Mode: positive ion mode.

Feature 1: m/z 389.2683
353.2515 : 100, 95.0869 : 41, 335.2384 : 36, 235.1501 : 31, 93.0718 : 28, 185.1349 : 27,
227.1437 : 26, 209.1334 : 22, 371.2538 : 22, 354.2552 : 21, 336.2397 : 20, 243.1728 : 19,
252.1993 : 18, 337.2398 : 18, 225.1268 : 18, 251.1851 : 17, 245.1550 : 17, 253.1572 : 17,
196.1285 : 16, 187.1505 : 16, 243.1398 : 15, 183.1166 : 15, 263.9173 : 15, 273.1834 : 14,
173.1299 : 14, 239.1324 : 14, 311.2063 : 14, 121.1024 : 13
The ion is C24H37O4+. RT 4.4 min.

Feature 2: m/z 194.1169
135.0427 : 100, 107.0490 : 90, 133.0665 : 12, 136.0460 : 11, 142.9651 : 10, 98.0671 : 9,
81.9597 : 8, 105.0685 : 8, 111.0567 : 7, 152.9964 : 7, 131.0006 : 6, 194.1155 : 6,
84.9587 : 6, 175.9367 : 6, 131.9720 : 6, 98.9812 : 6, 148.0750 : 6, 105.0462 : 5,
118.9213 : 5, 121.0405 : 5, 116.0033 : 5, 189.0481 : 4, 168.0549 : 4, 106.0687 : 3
The ion is C11H16NO2+. A better scan would help confirm this. RT 4.6 min.

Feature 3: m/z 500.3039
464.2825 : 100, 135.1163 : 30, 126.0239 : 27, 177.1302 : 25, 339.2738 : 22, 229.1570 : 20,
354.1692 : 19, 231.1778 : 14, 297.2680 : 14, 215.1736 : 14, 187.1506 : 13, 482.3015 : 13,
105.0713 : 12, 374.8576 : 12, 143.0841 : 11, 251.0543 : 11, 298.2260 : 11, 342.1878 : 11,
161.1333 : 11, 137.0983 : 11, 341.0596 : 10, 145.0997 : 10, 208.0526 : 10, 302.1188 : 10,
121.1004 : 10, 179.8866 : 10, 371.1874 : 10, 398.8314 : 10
[M+H]+ of C26H45NO6S; a weak lead is Taurodeoxycholic acid, CC(CCC(=O)NCCS(=O)(=O)O)C1CCC2C3CCC4CC(O)CCC4(C)C3CC(O)C12C or something close to it. Likely class: Steroids and steroid derivatives. RT 4.7 min.
Structure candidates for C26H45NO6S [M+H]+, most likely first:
  0.15 Taurodeoxycholic acid, CC(CCC(=O)NCCS(=O)(=O)O)C1CCC2C3CCC4CC(O)CCC4(C)C3CC(O)C12C
  0.08 Taurochenodeoxycholic acid, CC(CCC(=O)NCCS(=O)(=O)O)C1CCC2C3C(O)CC4CC(O)CCC4(C)C3CCC12C
  0.06 CC(CCC(=O)NCCS(=O)(=O)O)C1CCC2C1C(C)CC1C2C(O)CC2CC(O)CCC21C
  0.71 not listed
Peak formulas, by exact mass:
  464.2825 = C26H42NO4S+ (2 H2O lost)
  371.1874 = C19H31O5S+
  342.1878 = C18H30O4S+•
  302.1188 = C14H22O5S+•
  251.0543 = C12H11O6+
  231.1778 = C13H27OS+
  208.0526 = C14H8O2+•
  187.1506 = C11H23S+
  177.1302 = C9H21OS+
  161.1333 = C12H17+
  135.1163 = C10H15+
  121.1004 = C9H13+

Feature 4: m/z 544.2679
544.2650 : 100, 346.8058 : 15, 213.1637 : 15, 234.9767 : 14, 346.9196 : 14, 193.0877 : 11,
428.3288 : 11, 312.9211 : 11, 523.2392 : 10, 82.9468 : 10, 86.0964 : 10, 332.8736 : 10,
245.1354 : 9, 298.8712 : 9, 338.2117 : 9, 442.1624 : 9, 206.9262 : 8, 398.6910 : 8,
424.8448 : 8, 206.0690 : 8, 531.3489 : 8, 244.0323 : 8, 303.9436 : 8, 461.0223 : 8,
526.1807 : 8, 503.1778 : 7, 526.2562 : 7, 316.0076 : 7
Ion formula probably C31H39NNaO6+. A better scan would help confirm this. RT 4.7 min.

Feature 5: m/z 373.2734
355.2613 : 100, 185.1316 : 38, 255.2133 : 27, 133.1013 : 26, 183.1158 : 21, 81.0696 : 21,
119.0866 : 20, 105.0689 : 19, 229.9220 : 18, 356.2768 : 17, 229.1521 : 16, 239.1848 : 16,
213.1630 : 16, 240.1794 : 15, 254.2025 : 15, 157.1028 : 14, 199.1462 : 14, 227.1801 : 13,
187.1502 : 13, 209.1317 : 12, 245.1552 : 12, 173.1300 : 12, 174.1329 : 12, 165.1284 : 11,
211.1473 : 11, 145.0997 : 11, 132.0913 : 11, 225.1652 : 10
The ion is C24H37O3+. RT 4.8 min.

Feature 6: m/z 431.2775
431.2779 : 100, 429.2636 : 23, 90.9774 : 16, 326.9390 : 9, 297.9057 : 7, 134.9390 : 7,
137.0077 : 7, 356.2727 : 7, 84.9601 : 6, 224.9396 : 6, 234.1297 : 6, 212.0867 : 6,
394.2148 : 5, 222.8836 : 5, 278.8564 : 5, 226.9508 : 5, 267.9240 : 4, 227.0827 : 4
The ion is C24H40NaO5+. A better scan would help confirm this. RT 4.8 min.

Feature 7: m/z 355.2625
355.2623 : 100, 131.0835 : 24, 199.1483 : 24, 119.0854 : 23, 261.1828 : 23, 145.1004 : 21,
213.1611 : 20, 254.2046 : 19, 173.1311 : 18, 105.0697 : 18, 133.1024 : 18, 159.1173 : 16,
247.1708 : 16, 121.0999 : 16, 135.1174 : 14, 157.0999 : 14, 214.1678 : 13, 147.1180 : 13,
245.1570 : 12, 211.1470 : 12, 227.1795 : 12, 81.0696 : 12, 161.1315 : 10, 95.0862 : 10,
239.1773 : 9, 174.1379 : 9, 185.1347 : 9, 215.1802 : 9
The ion is C24H35O2+. RT 4.8 min.

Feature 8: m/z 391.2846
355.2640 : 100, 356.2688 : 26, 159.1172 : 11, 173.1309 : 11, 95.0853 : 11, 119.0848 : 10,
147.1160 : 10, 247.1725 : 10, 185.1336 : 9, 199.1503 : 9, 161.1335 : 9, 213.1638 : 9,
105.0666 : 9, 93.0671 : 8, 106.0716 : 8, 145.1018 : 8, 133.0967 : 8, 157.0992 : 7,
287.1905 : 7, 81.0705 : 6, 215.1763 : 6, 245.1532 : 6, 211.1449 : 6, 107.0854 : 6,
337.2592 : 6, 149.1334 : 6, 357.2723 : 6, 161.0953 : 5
The ion is C24H39O4+. Likely class: Steroids and steroid derivatives. A better scan would help confirm this. RT 4.8 min.
Structure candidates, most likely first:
  0.06 7alpha-hydroxy-3-oxo-5beta-cholan-24-oate, CC(CCC(=O)O)C1CCC2C3C(O)CC4CC(=O)CCC4(C)C3CCC12C as [M+H]+
  0.05 cholic acid, CC(CCC(=O)O)C1CCC2C3C(O)CC4CC(O)CCC4(C)C3CC(O)C12C as [M+H-H2O]+
  0.05 12alpha-hydroxy-3-oxo-5beta-cholan-24-oate, CC(CCC(=O)O)C1CCC2C3CCC4CC(=O)CCC4(C)C3CC(O)C12C as [M+H]+
  0.84 not listed
Peak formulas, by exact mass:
  355.2640 = C24H35O2+ (2 H2O lost)
  245.1532 = C16H21O2+
  213.1638 = C16H21+
  161.0953 = C11H13O+
  159.1172 = C12H15+
  149.1334 = C11H17+
  147.1160 = C11H15+
  145.1018 = C11H13+
  119.0848 = C9H11+
  107.0854 = C8H11+
  95.0853 = C7H11+
  81.0705 = C6H9+

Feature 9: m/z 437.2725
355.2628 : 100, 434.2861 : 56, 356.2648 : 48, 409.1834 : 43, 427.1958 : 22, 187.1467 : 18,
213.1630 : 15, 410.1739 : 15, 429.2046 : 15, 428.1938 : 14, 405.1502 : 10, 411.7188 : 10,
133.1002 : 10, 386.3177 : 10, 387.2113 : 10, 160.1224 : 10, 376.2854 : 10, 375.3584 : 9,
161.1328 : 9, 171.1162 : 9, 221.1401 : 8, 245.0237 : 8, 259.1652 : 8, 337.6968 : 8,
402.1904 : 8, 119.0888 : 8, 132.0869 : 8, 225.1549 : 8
Ion formula probably C25H41O4S+. A better scan would help confirm this. Some main peaks are unassigned, so the spectrum may be mixed. RT 4.9 min.

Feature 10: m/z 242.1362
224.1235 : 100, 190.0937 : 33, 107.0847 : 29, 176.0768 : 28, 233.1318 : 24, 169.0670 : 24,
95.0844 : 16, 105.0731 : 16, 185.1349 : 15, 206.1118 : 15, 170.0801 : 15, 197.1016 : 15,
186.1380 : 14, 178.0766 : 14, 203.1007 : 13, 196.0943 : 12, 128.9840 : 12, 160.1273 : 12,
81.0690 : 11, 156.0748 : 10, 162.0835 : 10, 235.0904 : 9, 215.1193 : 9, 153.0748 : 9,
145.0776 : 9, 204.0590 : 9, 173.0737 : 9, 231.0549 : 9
Losses from the precursor: C2H6O to 196.0943. By mass alone: 107.0847 C8H11+, 81.0690 C6H9+. No formula scored well. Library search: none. RT 4.9 min.

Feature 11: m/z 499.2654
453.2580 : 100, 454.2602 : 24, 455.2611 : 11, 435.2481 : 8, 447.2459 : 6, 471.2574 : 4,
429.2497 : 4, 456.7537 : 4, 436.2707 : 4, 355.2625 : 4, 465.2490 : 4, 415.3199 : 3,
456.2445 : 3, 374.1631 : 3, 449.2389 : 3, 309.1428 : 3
Ion formula probably C27H40NaO7+. A better scan would help confirm this. RT 4.9 min.

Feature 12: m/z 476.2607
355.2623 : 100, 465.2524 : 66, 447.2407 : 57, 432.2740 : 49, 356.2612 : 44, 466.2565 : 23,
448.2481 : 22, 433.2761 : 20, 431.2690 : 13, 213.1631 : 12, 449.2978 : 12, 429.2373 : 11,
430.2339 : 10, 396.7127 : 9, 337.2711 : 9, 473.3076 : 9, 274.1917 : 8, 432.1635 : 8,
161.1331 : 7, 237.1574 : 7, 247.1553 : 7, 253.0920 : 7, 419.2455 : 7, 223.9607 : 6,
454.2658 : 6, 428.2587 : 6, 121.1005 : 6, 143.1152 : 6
By mass alone: 161.1331 C12H17+, 121.1005 C9H13+. No formula scored well. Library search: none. RT 4.9 min.

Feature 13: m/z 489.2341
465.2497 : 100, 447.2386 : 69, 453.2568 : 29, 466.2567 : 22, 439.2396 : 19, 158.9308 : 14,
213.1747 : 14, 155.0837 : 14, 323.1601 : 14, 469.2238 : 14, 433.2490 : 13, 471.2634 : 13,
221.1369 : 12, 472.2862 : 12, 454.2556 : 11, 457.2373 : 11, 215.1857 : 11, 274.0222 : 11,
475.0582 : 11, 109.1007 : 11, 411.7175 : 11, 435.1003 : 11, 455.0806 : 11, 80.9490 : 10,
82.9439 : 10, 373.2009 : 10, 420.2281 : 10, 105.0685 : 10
Losses from the precursor: HCl to 453.2568. By mass alone: 109.1007 C8H13+. No formula scored well. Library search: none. RT 5.0 min.

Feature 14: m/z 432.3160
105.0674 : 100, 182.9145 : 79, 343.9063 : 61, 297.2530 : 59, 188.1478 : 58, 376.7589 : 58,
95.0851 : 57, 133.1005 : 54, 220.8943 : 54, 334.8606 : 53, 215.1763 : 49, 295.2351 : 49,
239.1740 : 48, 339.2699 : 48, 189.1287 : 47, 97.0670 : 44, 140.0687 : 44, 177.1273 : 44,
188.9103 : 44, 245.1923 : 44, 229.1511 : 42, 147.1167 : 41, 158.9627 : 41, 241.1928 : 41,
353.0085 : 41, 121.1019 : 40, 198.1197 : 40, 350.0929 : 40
By mass alone: 147.1167 C11H15+, 133.1005 C10H13+, 121.1019 C9H13+, 95.0851 C7H11+. No formula scored well. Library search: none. RT 5.1 min.

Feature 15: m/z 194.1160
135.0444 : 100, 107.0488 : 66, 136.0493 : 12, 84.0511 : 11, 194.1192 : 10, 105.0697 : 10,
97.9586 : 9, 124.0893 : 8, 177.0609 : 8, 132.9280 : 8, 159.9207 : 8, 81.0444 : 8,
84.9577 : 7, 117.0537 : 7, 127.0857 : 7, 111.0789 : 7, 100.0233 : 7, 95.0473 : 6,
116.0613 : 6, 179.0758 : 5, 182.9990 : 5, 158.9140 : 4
By mass alone: 105.0697 C8H9+. No formula scored well. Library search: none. RT 5.3 min.

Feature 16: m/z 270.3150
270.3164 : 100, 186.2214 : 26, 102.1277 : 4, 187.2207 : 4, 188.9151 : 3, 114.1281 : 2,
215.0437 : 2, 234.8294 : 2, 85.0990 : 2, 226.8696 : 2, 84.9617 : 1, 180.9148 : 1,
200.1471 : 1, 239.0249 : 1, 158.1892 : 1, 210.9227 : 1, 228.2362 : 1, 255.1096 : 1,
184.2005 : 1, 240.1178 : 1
The ion is C18H40N+. A better scan would help confirm this. RT 5.4 min.
Peak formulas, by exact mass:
  270.3164 = precursor
  186.2214 = C12H28N+ (C6H12 lost)
  114.1281 = C7H16N+
  102.1277 = C6H16N+

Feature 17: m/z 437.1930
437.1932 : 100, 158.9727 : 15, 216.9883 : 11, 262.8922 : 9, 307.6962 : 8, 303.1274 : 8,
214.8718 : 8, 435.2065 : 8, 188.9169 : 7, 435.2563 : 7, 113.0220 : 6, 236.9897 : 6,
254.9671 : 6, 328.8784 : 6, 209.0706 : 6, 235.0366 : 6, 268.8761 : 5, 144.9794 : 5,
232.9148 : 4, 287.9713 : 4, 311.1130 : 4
Ion formula probably C24H30NaO6+. A better scan would help confirm this. RT 5.5 min.

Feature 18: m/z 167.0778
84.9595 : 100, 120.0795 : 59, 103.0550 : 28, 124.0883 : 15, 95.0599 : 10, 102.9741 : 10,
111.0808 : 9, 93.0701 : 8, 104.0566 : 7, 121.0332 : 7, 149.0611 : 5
By mass alone: 95.0599 C5H7N2+, 93.0701 C7H9+. No formula scored well. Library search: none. RT 5.5 min.

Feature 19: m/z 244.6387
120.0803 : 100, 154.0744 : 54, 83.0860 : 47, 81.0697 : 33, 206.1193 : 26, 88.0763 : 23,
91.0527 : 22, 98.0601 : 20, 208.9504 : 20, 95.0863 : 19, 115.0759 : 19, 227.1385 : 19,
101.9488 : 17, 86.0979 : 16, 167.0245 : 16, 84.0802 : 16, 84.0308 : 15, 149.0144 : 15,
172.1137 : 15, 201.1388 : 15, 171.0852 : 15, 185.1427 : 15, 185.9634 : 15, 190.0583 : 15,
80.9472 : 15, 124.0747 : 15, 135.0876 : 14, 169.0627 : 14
No formula scored well. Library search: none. RT 5.6 min.

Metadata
Instrument: maXis
Preparation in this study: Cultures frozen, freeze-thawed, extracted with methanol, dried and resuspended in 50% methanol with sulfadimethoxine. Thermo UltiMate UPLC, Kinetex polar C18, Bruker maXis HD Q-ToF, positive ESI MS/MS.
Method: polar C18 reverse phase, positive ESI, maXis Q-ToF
Extract: methanol
Strain: Fusobacterium nucleatum CTI_06
Run type: medium control
Medium: fecal culture medium with bile salts
Time: 72 h anaerobic incubation
Data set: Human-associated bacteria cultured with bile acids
